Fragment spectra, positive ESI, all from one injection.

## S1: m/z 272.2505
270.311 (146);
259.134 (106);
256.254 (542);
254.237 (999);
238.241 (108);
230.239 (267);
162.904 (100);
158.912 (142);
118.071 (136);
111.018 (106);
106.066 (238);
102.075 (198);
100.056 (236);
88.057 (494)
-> Mass differences fit C2H2O to 230.239. Retention time: 260 s.

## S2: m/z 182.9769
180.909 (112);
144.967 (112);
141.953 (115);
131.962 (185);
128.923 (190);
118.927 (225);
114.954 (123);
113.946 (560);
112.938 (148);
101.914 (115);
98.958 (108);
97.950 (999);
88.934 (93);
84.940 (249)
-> Reads as inorganic or metal-containing ion. Retention time: 118 s.

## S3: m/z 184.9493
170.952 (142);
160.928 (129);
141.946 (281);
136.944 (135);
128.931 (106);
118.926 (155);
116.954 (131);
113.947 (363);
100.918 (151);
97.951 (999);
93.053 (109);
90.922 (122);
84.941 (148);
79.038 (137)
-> Reads as inorganic or metal-containing ion. Retention time: 72 s.

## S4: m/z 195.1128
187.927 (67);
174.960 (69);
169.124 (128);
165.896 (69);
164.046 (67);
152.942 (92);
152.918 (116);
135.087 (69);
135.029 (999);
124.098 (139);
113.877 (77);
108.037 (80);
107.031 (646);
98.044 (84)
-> Ion formula C10H15N2O2+; adduct and structure open. This scan alone may not settle the call. Much of the strong signal is not assigned to this ion. Retention time: 75 s.

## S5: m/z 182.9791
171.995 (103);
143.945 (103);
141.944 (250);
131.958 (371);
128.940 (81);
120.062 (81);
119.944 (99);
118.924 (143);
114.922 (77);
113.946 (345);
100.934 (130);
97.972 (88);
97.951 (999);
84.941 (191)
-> Reads as inorganic or metal-containing ion. Retention time: 68 s.

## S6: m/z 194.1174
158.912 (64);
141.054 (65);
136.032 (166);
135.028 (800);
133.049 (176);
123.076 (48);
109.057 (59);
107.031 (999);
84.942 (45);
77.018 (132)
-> Ion formula probably C11H16NO2+. Much of the strong signal is not assigned to this ion. Retention time: 292 s.

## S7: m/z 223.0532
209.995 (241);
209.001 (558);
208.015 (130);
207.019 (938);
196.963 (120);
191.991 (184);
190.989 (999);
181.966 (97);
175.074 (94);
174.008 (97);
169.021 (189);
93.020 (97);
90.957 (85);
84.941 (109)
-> Mass differences fit 3 H2O to 169.021. Retention time: 263 s.

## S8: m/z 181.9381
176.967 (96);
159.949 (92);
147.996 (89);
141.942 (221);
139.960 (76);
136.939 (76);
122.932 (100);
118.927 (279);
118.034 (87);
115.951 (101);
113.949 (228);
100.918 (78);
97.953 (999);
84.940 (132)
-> Reads as inorganic or metal-containing ion. Retention time: 96 s.

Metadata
Mass spectrometer: maXis
Method: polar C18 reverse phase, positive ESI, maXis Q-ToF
Run type: blank
Data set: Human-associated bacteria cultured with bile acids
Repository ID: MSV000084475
